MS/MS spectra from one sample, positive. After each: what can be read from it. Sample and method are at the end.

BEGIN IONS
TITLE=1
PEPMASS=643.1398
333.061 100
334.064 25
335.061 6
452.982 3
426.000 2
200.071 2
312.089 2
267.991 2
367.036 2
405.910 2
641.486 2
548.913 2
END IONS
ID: Tentative composition C24H28N8NaO8S2+. A better scan would help confirm this. Eluted at 3.0 min.

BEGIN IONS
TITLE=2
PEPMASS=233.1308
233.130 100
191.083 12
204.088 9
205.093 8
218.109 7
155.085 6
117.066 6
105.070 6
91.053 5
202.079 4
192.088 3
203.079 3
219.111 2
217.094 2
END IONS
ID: Ion formula C18H17+; adduct and structure open. A better scan would help confirm this. Eluted at 3.3 min.

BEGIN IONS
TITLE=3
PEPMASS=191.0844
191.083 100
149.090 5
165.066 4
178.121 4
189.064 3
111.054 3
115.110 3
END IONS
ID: Tentative composition C15H11+. May be an in-source fragment. Eluted at 3.3 min.

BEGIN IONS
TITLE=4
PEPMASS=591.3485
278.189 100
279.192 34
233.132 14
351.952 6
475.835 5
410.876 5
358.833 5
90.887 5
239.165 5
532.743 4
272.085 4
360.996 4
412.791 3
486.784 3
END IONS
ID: Candidate ion formulas, none certain: C40H47O4+, score 0.09. Eluted at 3.4 min.

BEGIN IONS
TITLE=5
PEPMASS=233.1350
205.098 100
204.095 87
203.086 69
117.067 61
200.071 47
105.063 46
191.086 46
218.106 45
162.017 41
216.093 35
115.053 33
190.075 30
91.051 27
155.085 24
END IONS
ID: Ion formula C18H17+; adduct and structure open. A better scan would help confirm this. Eluted at 3.4 min.

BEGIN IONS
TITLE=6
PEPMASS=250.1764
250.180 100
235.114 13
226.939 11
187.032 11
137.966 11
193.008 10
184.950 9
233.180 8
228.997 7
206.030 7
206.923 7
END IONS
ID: Ion formula C13H25NNaO2+; adduct and structure open. This ion alone may not settle the call. Eluted at 3.6 min.

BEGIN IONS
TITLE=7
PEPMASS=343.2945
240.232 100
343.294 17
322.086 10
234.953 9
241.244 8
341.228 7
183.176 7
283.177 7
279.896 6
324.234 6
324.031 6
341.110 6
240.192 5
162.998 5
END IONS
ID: Tentative composition C19H39N2O3+. Likely class: Carboxylic acids and derivatives. Eluted at 3.6 min.
Assigned peaks: 240.232 C15H30NO+ (C4H9NO2 lost); 343.294 precursor

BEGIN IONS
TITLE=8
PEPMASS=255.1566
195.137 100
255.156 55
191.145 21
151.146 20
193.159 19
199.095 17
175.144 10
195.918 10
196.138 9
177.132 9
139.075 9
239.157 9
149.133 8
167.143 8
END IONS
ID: Ion formula C12H24NaO4+; adduct and structure open. A better scan would help confirm this. Eluted at 3.6 min.
Assigned peaks: 139.075 C8H11O2+ (C4H13NaO2 lost); 149.133 C11H17+ (CH7NaO4 lost); 167.143 C11H19O+ (CH5NaO3 lost); 199.095 C8H16NaO4+ (C4H8 lost); 255.156 precursor

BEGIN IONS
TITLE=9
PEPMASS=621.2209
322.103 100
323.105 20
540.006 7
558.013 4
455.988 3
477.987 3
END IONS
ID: Tentative composition C34H34N2NaO8+. Eluted at 3.7 min.

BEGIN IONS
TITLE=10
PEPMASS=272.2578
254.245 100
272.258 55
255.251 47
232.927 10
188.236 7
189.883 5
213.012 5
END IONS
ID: Ion formula C16H34NO2+; adduct and structure open. A better scan would help confirm this. Eluted at 3.7 min.
Assigned peaks: 254.245 C16H32NO+ (H2O lost); 272.258 precursor

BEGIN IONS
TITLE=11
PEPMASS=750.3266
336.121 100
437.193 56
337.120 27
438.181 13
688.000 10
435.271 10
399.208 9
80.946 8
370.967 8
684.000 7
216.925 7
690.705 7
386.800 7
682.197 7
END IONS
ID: Candidate ion formulas, none certain: C40H52N3O7S2+, score 0.13. Eluted at 4.0 min.

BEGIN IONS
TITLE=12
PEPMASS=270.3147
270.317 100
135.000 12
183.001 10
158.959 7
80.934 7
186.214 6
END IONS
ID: Tentative composition C18H40N+. Eluted at 4.1 min.

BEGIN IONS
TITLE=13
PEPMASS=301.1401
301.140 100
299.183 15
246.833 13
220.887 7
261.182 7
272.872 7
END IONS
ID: Tentative composition C16H22NaO4+. A better scan would help confirm this. Eluted at 4.7 min.

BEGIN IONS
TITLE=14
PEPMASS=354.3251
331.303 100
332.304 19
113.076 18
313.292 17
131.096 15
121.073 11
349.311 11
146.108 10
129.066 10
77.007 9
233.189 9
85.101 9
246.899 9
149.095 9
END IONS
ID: Fragments with one fitting formula: 85.101 C6H13+. Eluted at 5.0 min.

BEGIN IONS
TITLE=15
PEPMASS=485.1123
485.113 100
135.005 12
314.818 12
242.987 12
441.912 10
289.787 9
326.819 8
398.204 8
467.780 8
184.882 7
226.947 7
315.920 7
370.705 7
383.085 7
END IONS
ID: Ion formula C23H21F3N2NaO3S+; adduct and structure open. This ion alone may not settle the call. Eluted at 5.1 min.

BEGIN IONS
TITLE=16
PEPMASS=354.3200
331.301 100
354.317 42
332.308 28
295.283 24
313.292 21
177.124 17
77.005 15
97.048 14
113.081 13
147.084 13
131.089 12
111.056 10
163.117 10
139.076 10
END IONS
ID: Fragments with one fitting formula: 111.056 C5H7N2O+. Eluted at 5.1 min.

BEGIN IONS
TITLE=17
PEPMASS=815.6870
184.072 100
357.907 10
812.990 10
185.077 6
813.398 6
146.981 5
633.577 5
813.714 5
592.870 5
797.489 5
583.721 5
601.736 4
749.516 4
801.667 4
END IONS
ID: Probably SM 42:2;O2, C47H93N2O6P, as [M+H]+. What was isolated is the M+2 isotope of that ion. Eluted at 5.1 min.

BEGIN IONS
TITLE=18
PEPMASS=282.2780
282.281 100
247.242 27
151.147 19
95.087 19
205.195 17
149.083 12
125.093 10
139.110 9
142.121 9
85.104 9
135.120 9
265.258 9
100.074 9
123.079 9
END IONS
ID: Tentative composition C18H36NO+. Eluted at 5.2 min.

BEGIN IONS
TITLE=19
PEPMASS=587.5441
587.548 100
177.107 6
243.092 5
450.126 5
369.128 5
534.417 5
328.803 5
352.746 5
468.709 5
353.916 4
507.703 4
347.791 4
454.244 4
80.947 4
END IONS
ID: Tentative composition C36H72N2NaO2+. This ion alone may not settle the call. Eluted at 5.3 min.

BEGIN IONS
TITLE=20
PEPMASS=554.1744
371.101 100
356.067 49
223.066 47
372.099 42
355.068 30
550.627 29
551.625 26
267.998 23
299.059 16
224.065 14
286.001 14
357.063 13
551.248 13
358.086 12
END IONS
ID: Likely siloxane background ion. A better scan would help confirm this. Eluted at 5.4 min.

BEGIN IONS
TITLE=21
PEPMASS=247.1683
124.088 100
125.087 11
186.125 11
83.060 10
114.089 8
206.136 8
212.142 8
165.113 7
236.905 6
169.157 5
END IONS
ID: Tentative composition C12H19N6+. Eluted at 5.5 min.
Assigned peaks: 83.060 C4H7N2+ (C8H12N4 lost); 124.088 C6H10N3+ (C6H9N3 lost); 165.113 C8H13N4+ (C4H6N2 lost)

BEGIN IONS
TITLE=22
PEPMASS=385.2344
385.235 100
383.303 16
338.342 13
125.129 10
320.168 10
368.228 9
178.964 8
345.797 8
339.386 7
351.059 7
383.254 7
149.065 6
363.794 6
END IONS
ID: Tentative composition C22H34NaO4+. This ion alone may not settle the call. Eluted at 5.6 min.

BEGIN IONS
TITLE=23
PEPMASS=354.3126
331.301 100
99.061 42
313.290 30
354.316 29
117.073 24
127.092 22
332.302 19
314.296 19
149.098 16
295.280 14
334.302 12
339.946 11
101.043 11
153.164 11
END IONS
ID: Mass differences fit HF to 334.302. Fragments with one fitting formula: 153.164 C11H21+. Eluted at 5.7 min.

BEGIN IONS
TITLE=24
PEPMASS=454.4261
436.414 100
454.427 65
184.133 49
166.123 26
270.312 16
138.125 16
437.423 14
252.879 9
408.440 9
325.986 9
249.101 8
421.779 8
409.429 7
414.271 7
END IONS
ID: Tentative composition C28H56NO3+. Eluted at 5.9 min.
Assigned peaks: 166.123 C10H16NO+; 184.133 C10H18NO2+; 270.312 C18H40N+ (C10H16O3 lost); 436.414 C28H54NO2+ (H2O lost); 454.427 precursor

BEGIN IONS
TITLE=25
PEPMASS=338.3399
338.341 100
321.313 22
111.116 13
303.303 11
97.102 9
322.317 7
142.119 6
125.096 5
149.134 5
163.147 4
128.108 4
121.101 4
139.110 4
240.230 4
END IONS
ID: Probably FA 22:1 amide, C22H43NO, as [M+H]+. Eluted at 5.9 min.
Assigned peaks: 97.102 C7H13+; 111.116 C8H15+; 121.101 C9H13+; 125.096 C8H13O+; 128.108 C7H14NO+; 139.110 C9H15O+ (C13H29N lost); 163.147 C12H19+ (C10H25NO lost); 240.230 C15H30NO+ (C7H14 lost); 303.303 C22H39+ (H2O + NH3 lost); 321.313 C22H41O+ (NH3 lost); 338.341 precursor

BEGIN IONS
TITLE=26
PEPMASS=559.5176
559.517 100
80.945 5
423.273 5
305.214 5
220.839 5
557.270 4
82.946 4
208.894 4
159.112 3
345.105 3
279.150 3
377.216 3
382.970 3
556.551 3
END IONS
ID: Tentative composition C34H68N2NaO2+. This ion alone may not settle the call. Eluted at 6.0 min.

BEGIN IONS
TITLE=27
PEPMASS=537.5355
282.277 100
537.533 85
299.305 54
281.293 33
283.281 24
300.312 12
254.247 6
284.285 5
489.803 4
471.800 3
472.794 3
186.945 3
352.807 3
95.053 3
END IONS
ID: [M+H]+ of C34H68N2O2; a weak lead is N-[2-(hexadecanoylamino)ethyl]hexadecanamide, CCCCCCCCCCCCCCCC(=O)NCCNC(=O)CCCCCCCCCCCCCCC or something close to it. Likely class: Fatty Acyls. Eluted at 6.0 min.
Assigned peaks: 254.247 C16H32NO+; 281.293 C18H37N2+; 282.277 C18H36NO+; 299.305 C18H39N2O+; 537.533 precursor
Possible structures for C34H68N2O2 [M+H]+ (probability): 0.65 N-[2-(hexadecanoylamino)ethyl]hexadecanamide, CCCCCCCCCCCCCCCC(=O)NCCNC(=O)CCCCCCCCCCCCCCC; 0.35 not listed

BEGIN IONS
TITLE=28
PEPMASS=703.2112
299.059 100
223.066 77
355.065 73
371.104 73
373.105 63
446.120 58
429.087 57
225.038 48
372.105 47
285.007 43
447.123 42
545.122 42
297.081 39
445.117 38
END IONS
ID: Likely siloxane background ion. A better scan would help confirm this. Eluted at 6.1 min.

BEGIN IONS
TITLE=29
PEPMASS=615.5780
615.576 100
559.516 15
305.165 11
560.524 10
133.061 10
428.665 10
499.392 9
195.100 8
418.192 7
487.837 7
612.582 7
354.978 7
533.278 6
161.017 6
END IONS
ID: Ion formula C38H76N2NaO2+; adduct and structure open. This ion alone may not settle the call. Eluted at 6.2 min.

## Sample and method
Source: Homo sapiens
MS platform: maXis
Sample metadata: run type: standard
Project: DrugMetabolism
Keywords: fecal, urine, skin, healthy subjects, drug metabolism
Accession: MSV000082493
